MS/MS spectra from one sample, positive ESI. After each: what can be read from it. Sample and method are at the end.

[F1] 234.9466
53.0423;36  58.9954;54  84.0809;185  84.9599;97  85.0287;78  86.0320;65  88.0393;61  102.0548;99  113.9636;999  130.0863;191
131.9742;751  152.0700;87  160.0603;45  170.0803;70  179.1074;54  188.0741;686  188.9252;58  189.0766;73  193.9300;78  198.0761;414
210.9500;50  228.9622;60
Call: No confident match or formula. Observed at 1.0 min.

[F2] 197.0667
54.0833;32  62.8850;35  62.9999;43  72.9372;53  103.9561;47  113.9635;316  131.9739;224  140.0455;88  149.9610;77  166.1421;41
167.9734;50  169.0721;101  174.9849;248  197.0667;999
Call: Ion formula probably C7H9N4O3+. This spectrum alone may not be enough to confirm it. Observed at 1.0 min.

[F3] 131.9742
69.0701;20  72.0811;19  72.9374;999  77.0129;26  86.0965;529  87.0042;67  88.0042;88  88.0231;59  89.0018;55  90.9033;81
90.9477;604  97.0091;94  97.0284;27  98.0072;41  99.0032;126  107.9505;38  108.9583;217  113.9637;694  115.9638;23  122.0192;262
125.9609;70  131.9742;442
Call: Probably not a sample metabolite as such: iron adduct ion, FeC2H6NO2+. Observed at 1.2 min.

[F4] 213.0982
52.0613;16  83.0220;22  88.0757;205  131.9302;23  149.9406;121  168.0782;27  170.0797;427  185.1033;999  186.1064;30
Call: Tentatively CN(C=O)c1c(N)n(C)c(=O)n(C)c1=O (C8H12N4O3, [M+H]+). Class: Diazines. Observed at 1.2 min.
Peaks:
  m/z 88.0757 C4H10NO+ loss of C4H3N3O2
  m/z 170.0797 C6H10N4O2+•
  m/z 185.1033 C7H13N4O2+ loss of CO
Possible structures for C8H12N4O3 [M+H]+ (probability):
  0.70 CN(C=O)c1c(N)n(C)c(=O)n(C)c1=O
  0.30 other

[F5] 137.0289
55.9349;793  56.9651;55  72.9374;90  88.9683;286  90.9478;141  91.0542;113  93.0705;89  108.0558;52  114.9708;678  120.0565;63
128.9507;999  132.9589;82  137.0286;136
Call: Likely inorganic or metal-containing ion. Observed at 1.2 min.

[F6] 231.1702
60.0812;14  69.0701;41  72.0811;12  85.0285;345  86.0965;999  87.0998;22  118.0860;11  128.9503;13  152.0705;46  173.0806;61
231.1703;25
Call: Ion C11H23N2O3+, likely [M+H]+ of C11H22N2O3; structure open. Class: Carboxylic acids and derivatives. Observed at 1.2 min.
Peaks:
  m/z 69.0701 C5H9+ loss of C6H14N2O3
  m/z 85.0285 C4H5O2+ loss of C7H18N2O
  m/z 86.0965 C5H12N+ loss of C6H11NO3
  m/z 231.1703 C11H23N2O3+ (precursor)
Possible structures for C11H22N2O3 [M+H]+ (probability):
  0.11 H-Ile-Val-OH, CCC(C)C(N)C(=O)NC(C(=O)O)C(C)C
  0.05 Leucylvaline, CC(C)CC(N)C(=O)NC(C(=O)O)C(C)C
  0.84 other

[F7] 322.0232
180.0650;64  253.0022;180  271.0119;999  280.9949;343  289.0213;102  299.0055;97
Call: Formula candidates: C10H12NO9S+ (78% of fragment height). Observed at 1.2 min.

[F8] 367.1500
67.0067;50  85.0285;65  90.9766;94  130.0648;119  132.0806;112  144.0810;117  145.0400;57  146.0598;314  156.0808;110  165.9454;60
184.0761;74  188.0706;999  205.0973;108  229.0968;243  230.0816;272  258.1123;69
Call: Tentatively 1-beta-D-Glucopyranosyl-L-tryptophan, NC(Cc1cn(C2OC(CO)C(O)C(O)C2O)c2ccccc12)C(=O)O or a related isomer (C17H22N2O7, [M+H]+). Observed at 1.2 min.
Peaks:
  m/z 85.0285 C4H5O2+
  m/z 130.0648 C9H8N+
  m/z 132.0806 C9H10N+
  m/z 144.0810 C10H10N+
  m/z 145.0400 C8H5N2O+
  m/z 146.0598 C9H8NO+
  m/z 156.0808 C11H10N+
  m/z 184.0761 C12H10NO+ loss of C5H13NO6
  m/z 188.0706 C11H10NO2+ loss of C6H13NO5
  m/z 205.0973 C11H13N2O2+ loss of C6H10O5
  m/z 229.0968 C13H13N2O2+ loss of C4H10O5
  m/z 230.0816 C13H12NO3+ loss of C4H11NO4
  m/z 258.1123 C15H16NO3+ loss of C2H7NO4
Possible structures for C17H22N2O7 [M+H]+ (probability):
  0.11 Tryptophan 2-C-mannoside, NC(Cc1c(C2OC(CO)C(O)C(O)C2O)[nH]c2ccccc12)C(=O)O
  0.06 1-beta-D-Glucopyranosyl-L-tryptophan, NC(Cc1cn(C2OC(CO)C(O)C(O)C2O)c2ccccc12)C(=O)O
  0.83 other

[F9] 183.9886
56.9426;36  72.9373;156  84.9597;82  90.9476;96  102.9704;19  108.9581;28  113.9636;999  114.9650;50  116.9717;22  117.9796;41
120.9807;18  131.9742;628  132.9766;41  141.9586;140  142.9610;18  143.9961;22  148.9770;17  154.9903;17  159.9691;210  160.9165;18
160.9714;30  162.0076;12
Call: Likely inorganic or metal-containing ion. Observed at 1.3 min.

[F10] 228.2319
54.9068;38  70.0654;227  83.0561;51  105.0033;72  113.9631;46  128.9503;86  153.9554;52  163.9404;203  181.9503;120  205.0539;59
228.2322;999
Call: Ion formula probably C14H30NO+. This spectrum alone may not be enough to confirm it. Observed at 1.3 min.

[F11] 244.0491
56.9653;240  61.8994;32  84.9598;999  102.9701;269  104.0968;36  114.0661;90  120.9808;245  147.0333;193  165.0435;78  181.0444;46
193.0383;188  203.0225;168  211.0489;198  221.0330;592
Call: Probably not a sample metabolite as such: calcium adduct ion, CaC8H14NO5+. Observed at 1.3 min.

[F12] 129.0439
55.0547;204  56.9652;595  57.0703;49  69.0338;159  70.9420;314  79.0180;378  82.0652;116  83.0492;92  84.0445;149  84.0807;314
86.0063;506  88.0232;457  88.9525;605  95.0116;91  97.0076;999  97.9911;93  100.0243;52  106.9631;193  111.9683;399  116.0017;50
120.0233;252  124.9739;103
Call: By mass alone: 84.0445 C4H6NO+, 83.0492 C5H7O+, 69.0338 C4H5O+, 55.0547 C4H7+. Observed at 1.3 min.

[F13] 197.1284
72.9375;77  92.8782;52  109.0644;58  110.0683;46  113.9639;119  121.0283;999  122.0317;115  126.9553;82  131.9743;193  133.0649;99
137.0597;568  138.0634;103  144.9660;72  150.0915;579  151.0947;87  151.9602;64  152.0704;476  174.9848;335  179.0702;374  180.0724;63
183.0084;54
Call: Precursor loses C2H7N to 152.0704. By mass alone: 152.0704 C8H10NO2+, 150.0915 C9H12NO+. Observed at 1.3 min.

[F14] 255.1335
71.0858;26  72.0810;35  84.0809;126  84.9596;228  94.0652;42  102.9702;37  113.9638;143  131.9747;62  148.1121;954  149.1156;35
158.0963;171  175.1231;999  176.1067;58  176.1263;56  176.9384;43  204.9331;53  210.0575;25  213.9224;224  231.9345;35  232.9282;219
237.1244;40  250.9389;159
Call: Tentatively pyrraline, NC(CCCCn1c(C=O)ccc1CO)C(=O)O (C12H18N2O4, [M+H]+). Observed at 1.3 min.
Peaks:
  m/z 84.0809 C5H10N+ loss of C7H9NO4
  m/z 94.0652 C6H8N+ loss of C6H11NO4
  m/z 148.1121 C10H14N+ loss of C2H5NO4
  m/z 158.0963 C11H12N+ loss of CH7NO4
  m/z 175.1231 C11H15N2+ loss of CH4O4
  m/z 176.1067 C11H14NO+ loss of CH5NO3
Possible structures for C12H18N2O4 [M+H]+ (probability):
  0.65 pyrraline, NC(CCCCn1c(C=O)ccc1CO)C(=O)O
  0.35 other

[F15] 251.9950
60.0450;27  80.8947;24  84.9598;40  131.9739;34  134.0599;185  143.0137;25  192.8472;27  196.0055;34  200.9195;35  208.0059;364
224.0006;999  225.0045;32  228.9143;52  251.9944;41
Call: Precursor loses CO to 224.0006, CO2 to 208.0059. Formula candidates: C10H6NO5S+ (51% of fragment height). Observed at 1.3 min.

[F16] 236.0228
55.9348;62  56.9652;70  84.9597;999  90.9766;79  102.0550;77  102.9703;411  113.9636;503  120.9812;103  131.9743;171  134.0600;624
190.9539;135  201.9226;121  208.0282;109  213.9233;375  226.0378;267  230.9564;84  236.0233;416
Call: Precursor loses CO to 208.0282. By mass alone: 102.0550 C4H8NO2+. Observed at 1.3 min.

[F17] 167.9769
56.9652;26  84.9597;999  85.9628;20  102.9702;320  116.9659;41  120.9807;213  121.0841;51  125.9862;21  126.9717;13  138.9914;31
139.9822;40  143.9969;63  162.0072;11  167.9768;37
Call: Likely inorganic or metal-containing ion. Observed at 1.4 min.

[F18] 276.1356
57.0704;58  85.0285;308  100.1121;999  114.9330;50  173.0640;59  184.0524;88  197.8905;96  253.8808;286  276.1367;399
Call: By mass alone: 100.1121 C6H14N+, 85.0285 C4H5O2+, 57.0704 C4H9+. Formula candidates: C12H23NO4P+ (53% of fragment height). Observed at 1.5 min.

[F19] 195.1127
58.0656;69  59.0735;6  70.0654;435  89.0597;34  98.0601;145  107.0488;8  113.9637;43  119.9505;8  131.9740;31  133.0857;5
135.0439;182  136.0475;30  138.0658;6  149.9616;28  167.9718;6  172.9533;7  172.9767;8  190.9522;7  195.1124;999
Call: Tentatively O=C1C2CCCN2C(=O)C2CCCN12 or a related isomer (C10H14N2O2, [M+H]+). Class: Carboxylic acids and derivatives. Observed at 1.5 min.
Peaks:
  m/z 58.0656 C3H8N+ loss of C7H7NO2
  m/z 70.0654 C4H8N+ loss of C6H7NO2
  m/z 98.0601 C5H8NO+ loss of C5H7NO
  m/z 135.0439 C8H7O2+ loss of C2H8N2
  m/z 195.1124 C10H15N2O2+ (precursor)
Possible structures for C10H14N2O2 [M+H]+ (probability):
  0.60 O=C1C2CCCN2C(=O)C2CCCN12
  0.09 C=CCC1NC(=O)C2CCCN2C1=O
  0.31 other

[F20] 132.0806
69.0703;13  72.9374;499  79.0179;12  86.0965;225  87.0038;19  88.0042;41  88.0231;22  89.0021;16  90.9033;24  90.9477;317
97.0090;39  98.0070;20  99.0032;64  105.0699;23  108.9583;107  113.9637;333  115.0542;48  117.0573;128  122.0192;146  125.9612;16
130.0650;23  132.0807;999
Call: Ion formula probably C9H10N+. Some main peaks are unassigned, so the spectrum may be mixed. Observed at 1.6 min.

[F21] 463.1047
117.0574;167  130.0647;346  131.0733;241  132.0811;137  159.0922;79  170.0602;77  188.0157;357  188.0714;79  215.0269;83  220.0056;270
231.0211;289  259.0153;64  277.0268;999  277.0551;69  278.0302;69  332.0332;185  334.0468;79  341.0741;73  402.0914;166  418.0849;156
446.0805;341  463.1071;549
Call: Precursor loses CH3NO to 418.0849. By mass alone: 159.0922 C10H11N2+, 132.0811 C9H10N+, 130.0647 C9H8N+. Often a marker: 130.0647 (indole methylene); isomers are possible. Observed at 1.6 min.

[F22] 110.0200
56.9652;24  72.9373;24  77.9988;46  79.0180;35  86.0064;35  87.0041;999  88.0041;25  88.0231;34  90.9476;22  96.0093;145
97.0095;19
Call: Probably not a sample metabolite as such: magnesium adduct ion, MgC2H4N3O+. Observed at 1.6 min.

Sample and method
Organism: Homo sapiens
Acquired on: Q Exactive
Method: C18 Polar column, Q Exactive, LC-MS/MS
Dose: dilution factor 1
Material: serum (NIST SRM 1950)
Extract: 80% ethanol
Dataset: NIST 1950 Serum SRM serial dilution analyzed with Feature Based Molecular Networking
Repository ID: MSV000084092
